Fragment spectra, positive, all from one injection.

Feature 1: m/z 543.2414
pico m/z 543.2420, int. 100 = C24H40NaO12+ (precursor); pico m/z 455.1894, int. 7; pico m/z 396.1717, int. 6; pico m/z 395.1683, int. 54 = C18H28NaO8+; pico m/z 307.1157, int. 5 = C14H20NaO6+; pico m/z 283.1156, int. 8 = C12H20NaO6+
-> C24H40NaO12+; most likely C24H40O12 as [M+Na]+. No structure assigned. tR 279 s.

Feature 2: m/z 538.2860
pico m/z 184.1052, int. 7; pico m/z 183.1018, int. 100 = C10H15O3+; pico m/z 131.0704, int. 12 = C6H11O3+; pico m/z 113.0598, int. 63 = C6H9O2+
-> C24H44NO12+; most likely C24H40O12 as [M+NH4]+. No structure assigned. Another ion of the same compound would help confirm this. tR 278 s.

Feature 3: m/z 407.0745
pico m/z 407.0745, int. 49 = C20H16NaO8+ (precursor); pico m/z 283.0218, int. 15 = C13H8NaO6+; pico m/z 258.0460, int. 7; pico m/z 257.0424, int. 100 = C12H10NaO5+; pico m/z 173.0212, int. 29 = C8H6NaO3+
-> C20H16NaO8+; most likely C20H16O8 as [M+Na]+. No structure assigned. Class: Benzene and substituted derivatives. tR 205 s.
Structure candidates for C20H16O8 [M+Na]+, most likely first: SEK 15, Cc1cc(O)cc(O)c1C(=O)c1c(O)cc(O)cc1Cc1cc(O)cc(=O)o1: 0.21; something else: 0.79

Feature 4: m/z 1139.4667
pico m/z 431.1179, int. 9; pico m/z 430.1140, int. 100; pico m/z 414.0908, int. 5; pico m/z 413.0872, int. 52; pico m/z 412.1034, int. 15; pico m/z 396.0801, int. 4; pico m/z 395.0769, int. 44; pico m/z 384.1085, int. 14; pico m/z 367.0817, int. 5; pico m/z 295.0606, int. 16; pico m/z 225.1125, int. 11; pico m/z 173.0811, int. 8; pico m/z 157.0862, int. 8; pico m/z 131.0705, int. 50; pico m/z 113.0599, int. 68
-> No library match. No formula scored well. Low-mass fragments fit 157.0862 C8H13O3+, 131.0705 C6H11O3+, 113.0599 C6H9O2+. tR 314 s.

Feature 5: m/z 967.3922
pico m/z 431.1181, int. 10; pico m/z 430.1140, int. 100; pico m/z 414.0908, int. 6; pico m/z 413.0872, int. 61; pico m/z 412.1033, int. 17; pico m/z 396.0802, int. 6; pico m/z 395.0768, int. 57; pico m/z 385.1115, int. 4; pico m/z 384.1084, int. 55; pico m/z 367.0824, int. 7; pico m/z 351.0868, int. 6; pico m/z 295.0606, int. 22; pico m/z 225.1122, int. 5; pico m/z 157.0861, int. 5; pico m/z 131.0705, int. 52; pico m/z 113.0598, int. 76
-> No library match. No formula scored well. Low-mass fragments fit 131.0705 C6H11O3+, 113.0598 C6H9O2+. tR 280 s.

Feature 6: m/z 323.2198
pico m/z 323.2199, int. 100 = C17H32NaO4+ (precursor); pico m/z 306.2125, int. 2; pico m/z 305.2093, int. 27 = C17H30NaO3+ loss of H2O; pico m/z 209.0790, int. 2 = C9H14NaO4+; pico m/z 123.0806, int. 2 = C8H11O+; pico m/z 113.0598, int. 1 = C6H9O2+
-> C17H32NaO4+; most likely C17H32O4 as [M+Na]+. No structure assigned. tR 295 s.

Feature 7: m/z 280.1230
pico m/z 280.1231, int. 59 = C12H18N5OS+ (precursor); pico m/z 265.0996, int. 5; pico m/z 262.1126, int. 52 = C12H16N5S+ loss of H2O; pico m/z 242.0710, int. 13; pico m/z 224.0605, int. 80 = C8H10N5OS+ loss of C4H8; pico m/z 212.0604, int. 64 = C7H10N5OS+ loss of C5H8; pico m/z 206.0499, int. 26 = C8H8N5S+ loss of C4H10O; pico m/z 196.0655, int. 5 = C7H10N5S+ loss of C5H8O; pico m/z 194.0498, int. 100 = C7H8N5S+ loss of C5H10O; pico m/z 179.0389, int. 4 = C7H7N4S+; pico m/z 178.0728, int. 6 = C7H8N5O+; pico m/z 165.0233, int. 16 = C6H5N4S+; pico m/z 135.0667, int. 7 = C6H7N4+
-> Tentative composition C12H18N5OS+. tR 221 s.

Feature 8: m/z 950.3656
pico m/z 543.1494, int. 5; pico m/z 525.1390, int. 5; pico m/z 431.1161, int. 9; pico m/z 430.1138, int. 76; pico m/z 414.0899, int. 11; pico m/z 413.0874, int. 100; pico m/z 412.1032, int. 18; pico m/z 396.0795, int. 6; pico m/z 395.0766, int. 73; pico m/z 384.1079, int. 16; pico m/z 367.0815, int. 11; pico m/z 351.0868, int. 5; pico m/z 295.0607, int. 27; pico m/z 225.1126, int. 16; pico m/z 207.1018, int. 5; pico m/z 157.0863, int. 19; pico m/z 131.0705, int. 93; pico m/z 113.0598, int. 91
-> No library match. No formula scored well. Low-mass fragments fit 157.0863 C8H13O3+, 131.0705 C6H11O3+, 113.0598 C6H9O2+. tR 277 s.

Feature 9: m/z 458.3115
pico m/z 413.2537, int. 27 = C22H37O7+ loss of C2H7N; pico m/z 395.2436, int. 24 = C22H35O6+ loss of C2H9NO; pico m/z 378.2365, int. 13; pico m/z 377.2328, int. 100 = C22H33O5+ loss of C2H11NO2; pico m/z 365.2328, int. 19 = C21H33O5+ loss of C3H11NO2; pico m/z 360.2254, int. 8; pico m/z 359.2224, int. 46 = C22H31O4+ loss of C2H13NO3; pico m/z 347.2222, int. 18 = C21H31O4+; pico m/z 341.2113, int. 12 = C22H29O3+; pico m/z 307.1907, int. 8; pico m/z 279.1598, int. 8; pico m/z 267.1593, int. 11 = C15H23O4+; pico m/z 223.1332, int. 8 = C13H19O3+; pico m/z 183.1018, int. 23 = C10H15O3+; pico m/z 167.1070, int. 14 = C10H15O2+; pico m/z 133.1014, int. 7 = C10H13+; pico m/z 123.0418, int. 8; pico m/z 121.1013, int. 7 = C9H13+
-> C24H44NO7+; most likely C24H40O7 as [M+NH4]+. No structure assigned. tR 275 s.

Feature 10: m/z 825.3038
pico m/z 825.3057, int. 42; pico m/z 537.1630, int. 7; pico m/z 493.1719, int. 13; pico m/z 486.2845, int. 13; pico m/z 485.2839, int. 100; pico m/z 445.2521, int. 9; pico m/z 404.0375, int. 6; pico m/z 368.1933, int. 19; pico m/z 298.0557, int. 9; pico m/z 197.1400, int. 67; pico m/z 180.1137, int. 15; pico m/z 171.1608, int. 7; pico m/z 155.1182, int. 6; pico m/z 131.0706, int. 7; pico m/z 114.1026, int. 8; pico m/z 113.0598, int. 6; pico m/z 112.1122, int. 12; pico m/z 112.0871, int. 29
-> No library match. No formula scored well. Low-mass fragments fit 155.1182 C8H15N2O+, 131.0706 C6H11O3+, 113.0598 C6H9O2+, 112.1122 C7H14N+. tR 218 s.

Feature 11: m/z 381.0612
pico m/z 381.0612, int. 9 = C20H13O8+ (precursor); pico m/z 363.0506, int. 24 = C20H11O7+ loss of H2O; pico m/z 340.0543, int. 6; pico m/z 339.0507, int. 37 = C18H11O7+ loss of C2H2O; pico m/z 335.0560, int. 8 = C19H11O6+ loss of CH2O2; pico m/z 315.0507, int. 9 = C16H11O7+ loss of C4H2O; pico m/z 311.0559, int. 7 = C17H11O6+ loss of C3H2O2; pico m/z 298.0433, int. 9; pico m/z 297.0399, int. 100 = C16H9O6+ loss of C4H4O2; pico m/z 271.0607, int. 12; pico m/z 236.0639, int. 4
-> Tentative composition C20H13O8+. tR 314 s.

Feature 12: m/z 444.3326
pico m/z 444.3329, int. 23 = C24H46NO6+ (precursor); pico m/z 400.2782, int. 11; pico m/z 399.2747, int. 66 = C22H39O6+ loss of C2H7N; pico m/z 382.2676, int. 15; pico m/z 381.2642, int. 100 = C22H37O5+ loss of C2H9NO; pico m/z 364.2572, int. 8; pico m/z 363.2535, int. 54 = C22H35O4+ loss of C2H11NO2; pico m/z 345.2429, int. 22 = C22H33O3+ loss of C2H13NO3; pico m/z 333.2436, int. 10 = C21H33O3+; pico m/z 327.2322, int. 7 = C22H31O2+; pico m/z 269.1752, int. 28 = C15H25O4+; pico m/z 251.1648, int. 6; pico m/z 209.1539, int. 48 = C13H21O2+; pico m/z 185.1175, int. 45 = C10H17O3+; pico m/z 169.1228, int. 10 = C10H17O2+; pico m/z 167.1070, int. 10 = C10H15O2+; pico m/z 125.0963, int. 55 = C8H13O+; pico m/z 111.0807, int. 6 = C7H11O+
-> Tentative composition C24H46NO6+. tR 301 s.

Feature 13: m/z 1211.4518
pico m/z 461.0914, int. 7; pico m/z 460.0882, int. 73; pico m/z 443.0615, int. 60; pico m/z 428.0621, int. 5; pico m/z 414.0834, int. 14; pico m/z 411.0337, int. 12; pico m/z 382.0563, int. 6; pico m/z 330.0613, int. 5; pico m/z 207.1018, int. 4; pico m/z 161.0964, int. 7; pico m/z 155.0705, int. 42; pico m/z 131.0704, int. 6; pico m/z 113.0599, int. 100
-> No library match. No formula scored well. Low-mass fragments fit 155.0705 C8H11O3+, 131.0704 C6H11O3+, 113.0599 C6H9O2+. tR 293 s.

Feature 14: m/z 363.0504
pico m/z 363.0506, int. 100 = C20H11O7+ (precursor); pico m/z 336.0589, int. 11; pico m/z 335.0556, int. 95 = C19H11O6+ loss of CO; pico m/z 307.0604, int. 5 = C18H11O5+ loss of C2O2
-> Tentative composition C20H11O7+. tR 267 s.

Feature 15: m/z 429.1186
pico m/z 429.1185, int. 5 = C22H21O9+ (precursor); pico m/z 413.0874, int. 8 = C21H17O9+ loss of CH4; pico m/z 383.1132, int. 17 = C21H19O7+ loss of CH2O2; pico m/z 379.0818, int. 16 = C21H15O7+ loss of CH6O2; pico m/z 377.2327, int. 5; pico m/z 369.0977, int. 7 = C20H17O7+ loss of C2H4O2; pico m/z 351.0869, int. 6 = C20H15O6+ loss of C2H6O3; pico m/z 337.0710, int. 7 = C19H13O6+ loss of C3H8O3; pico m/z 295.0606, int. 26 = C17H11O5+; pico m/z 274.0796, int. 10; pico m/z 273.0762, int. 100 = C15H13O5+; pico m/z 255.0656, int. 29 = C15H11O4+; pico m/z 173.0449, int. 4 = C7H9O5+
-> C22H21O9+; most likely C22H20O9 as [M+H]+. No structure assigned. tR 292 s.
Structure candidates for C22H20O9 [M+H]+, most likely first: Chromocycline, COC1C(O)=C(C(C)=O)C(=O)C2(O)C(=O)c3c(cc4cc(O)c(C)c(O)c4c3O)CC12: 0.17; something else: 0.83

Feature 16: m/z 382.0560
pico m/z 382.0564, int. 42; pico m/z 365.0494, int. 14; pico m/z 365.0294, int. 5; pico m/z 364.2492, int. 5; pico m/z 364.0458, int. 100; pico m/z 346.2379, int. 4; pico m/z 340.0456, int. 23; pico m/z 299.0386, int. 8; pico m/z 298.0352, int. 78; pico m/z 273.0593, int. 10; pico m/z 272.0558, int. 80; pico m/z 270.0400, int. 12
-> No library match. Formula candidates: C19H12NO8+, score 0.59; C20H16NO3S2+, score 0.39. Under C19H12NO8+: fragments: 364.0458 C19H10NO7+, 340.0456 C17H10NO7+, 298.0352 C15H8NO6+, 270.0400 C14H8NO5+. Neutral losses: H2O to 364.0458, C2H2O to 340.0456. tR 224 s.

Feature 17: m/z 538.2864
pico m/z 184.1051, int. 7; pico m/z 183.1019, int. 100 = C10H15O3+; pico m/z 155.0706, int. 4 = C8H11O3+; pico m/z 131.0705, int. 15 = C6H11O3+; pico m/z 113.0599, int. 62 = C6H9O2+
-> C24H44NO12+; most likely C24H40O12 as [M+NH4]+. No structure assigned. Another ion of the same compound would help confirm this. tR 284 s.

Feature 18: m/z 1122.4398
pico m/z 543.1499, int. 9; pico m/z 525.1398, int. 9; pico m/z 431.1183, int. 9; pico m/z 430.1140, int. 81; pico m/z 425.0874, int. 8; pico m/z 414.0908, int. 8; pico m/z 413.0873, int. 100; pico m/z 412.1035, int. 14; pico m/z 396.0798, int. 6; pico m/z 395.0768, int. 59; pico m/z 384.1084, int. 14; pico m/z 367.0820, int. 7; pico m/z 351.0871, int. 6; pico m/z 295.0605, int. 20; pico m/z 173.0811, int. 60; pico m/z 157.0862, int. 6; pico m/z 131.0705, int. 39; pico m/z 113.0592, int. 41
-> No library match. No formula scored well. Low-mass fragments fit 157.0862 C8H13O3+, 131.0705 C6H11O3+. tR 309 s.

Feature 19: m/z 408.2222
pico m/z 367.1805, int. 26; pico m/z 169.0863, int. 45 = C9H13O3+; pico m/z 145.0497, int. 18 = C6H9O4+; pico m/z 141.0912, int. 17 = C8H13O2+; pico m/z 137.0960, int. 27 = C9H13O+; pico m/z 131.0704, int. 47 = C6H11O3+; pico m/z 127.0755, int. 16 = C7H11O2+; pico m/z 125.0599, int. 19 = C7H9O2+; pico m/z 123.0806, int. 43 = C8H11O+; pico m/z 121.1013, int. 20 = C9H13+; pico m/z 119.0856, int. 21 = C9H11+; pico m/z 115.0756, int. 74 = C6H11O2+; pico m/z 113.0598, int. 100 = C6H9O2+; pico m/z 111.0806, int. 33 = C7H11O+; pico m/z 111.0442, int. 33 = C6H7O2+; pico m/z 109.1012, int. 17 = C8H13+; pico m/z 109.0649, int. 49 = C7H9O+; pico m/z 101.0599, int. 83 = C5H9O2+
-> C18H34NO9+; most likely C18H30O9 as [M+NH4]+. No structure assigned. tR 278 s.

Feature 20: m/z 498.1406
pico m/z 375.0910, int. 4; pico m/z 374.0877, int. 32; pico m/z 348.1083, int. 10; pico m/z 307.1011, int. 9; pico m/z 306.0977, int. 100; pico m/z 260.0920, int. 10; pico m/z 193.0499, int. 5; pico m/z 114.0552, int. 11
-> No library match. Formula candidates: C25H24NO10+, score 0.54; C22H28NO10S+, score 0.15. Under C25H24NO10+: main product ions: 374.0877 C18H16NO8+, 348.1083 C17H18NO7+, 306.0977 C15H16NO6+, 260.0920 C14H14NO4+, 193.0499 C10H9O4+. tR 165 s.

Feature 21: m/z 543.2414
pico m/z 543.2420, int. 100 = C24H40NaO12+ (precursor); pico m/z 455.1889, int. 7; pico m/z 396.1711, int. 6; pico m/z 395.1683, int. 59 = C18H28NaO8+; pico m/z 307.1152, int. 5 = C14H20NaO6+; pico m/z 283.1160, int. 10 = C12H20NaO6+
-> C24H40NaO12+; most likely C24H40O12 as [M+Na]+. No structure assigned. tR 285 s.

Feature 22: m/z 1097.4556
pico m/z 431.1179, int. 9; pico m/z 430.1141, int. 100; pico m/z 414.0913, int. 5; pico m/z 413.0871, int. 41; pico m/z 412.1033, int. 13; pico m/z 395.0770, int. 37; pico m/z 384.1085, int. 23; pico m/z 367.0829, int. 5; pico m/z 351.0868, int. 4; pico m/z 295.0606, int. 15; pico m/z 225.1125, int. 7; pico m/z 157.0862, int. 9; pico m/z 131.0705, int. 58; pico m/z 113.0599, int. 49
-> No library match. No formula scored well. Low-mass fragments fit 157.0862 C8H13O3+, 131.0705 C6H11O3+, 113.0599 C6H9O2+. tR 284 s.

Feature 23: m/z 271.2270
pico m/z 235.2059, int. 88 = C16H27O+ loss of 2 H2O; pico m/z 217.1954, int. 100 = C16H25+ loss of 3 H2O; pico m/z 193.1953, int. 13 = C14H25+ loss of C2H6O3; pico m/z 179.1433, int. 37; pico m/z 165.1277, int. 28; pico m/z 161.1327, int. 34; pico m/z 153.1276, int. 20 = C10H17O+; pico m/z 151.1120, int. 17; pico m/z 147.1170, int. 25 = C11H15+; pico m/z 139.1119, int. 22 = C9H15O+; pico m/z 137.1326, int. 14 = C10H17+; pico m/z 135.1170, int. 20 = C10H15+; pico m/z 133.1013, int. 18 = C10H13+; pico m/z 125.1327, int. 17 = C9H17+; pico m/z 123.1169, int. 13 = C9H15+; pico m/z 121.1014, int. 16 = C9H13+; pico m/z 111.1170, int. 56 = C8H15+; pico m/z 109.1013, int. 19 = C8H13+
-> Tentatively the lipid FA 16:1;O (C16H30O3, [M+H]+). tR 297 s.

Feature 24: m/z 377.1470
pico m/z 377.1461, int. 12 = C17H21N4O6+ (precursor); pico m/z 361.1233, int. 8; pico m/z 360.1196, int. 70 = C17H18N3O6+ loss of NH3; pico m/z 317.1130, int. 5 = C16H17N2O5+ loss of CH4N2O; pico m/z 300.0984, int. 7 = C15H14N3O4+ loss of C2H7NO2; pico m/z 282.0879, int. 8 = C15H12N3O3+ loss of C2H9NO3; pico m/z 258.1075, int. 7; pico m/z 257.1037, int. 100 = C13H13N4O2+; pico m/z 256.0961, int. 5 = C15H14NO3+; pico m/z 244.0959, int. 17 = C14H14NO3+; pico m/z 243.0880, int. 6 = C12H11N4O2+; pico m/z 229.0974, int. 6 = C13H13N2O2+
-> [M+H]+ of C17H20N4O6, probably Riboflavin, Cc1cc2nc3c(=O)[nH]c(=O)nc-3n(CC(O)C(O)C(O)CO)c2cc1C. Class: Pteridines and derivatives. tR 183 s.
Structure candidates for C17H20N4O6 [M+H]+, most likely first: Riboflavin, Cc1cc2nc3c(=O)[nH]c(=O)nc-3n(CC(O)C(O)C(O)CO)c2cc1C: 0.81; something else: 0.19

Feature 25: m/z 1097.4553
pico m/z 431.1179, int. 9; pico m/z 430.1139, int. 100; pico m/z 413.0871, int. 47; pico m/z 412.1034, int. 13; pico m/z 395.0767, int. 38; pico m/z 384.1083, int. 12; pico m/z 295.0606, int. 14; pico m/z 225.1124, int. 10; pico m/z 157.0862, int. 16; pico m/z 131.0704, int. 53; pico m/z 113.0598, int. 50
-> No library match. No formula scored well. Low-mass fragments fit 157.0862 C8H13O3+, 131.0704 C6H11O3+, 113.0598 C6H9O2+. tR 274 s.

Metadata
Sample origin: Streptomyces sp.
Instrument: Q Exactive
Sample metadata: extract: methanol; method: C18 reversed phase, positive mode DDA, Q Exactive; material: culture extract; time: 14 days; medium: ISP-2 agar
Study: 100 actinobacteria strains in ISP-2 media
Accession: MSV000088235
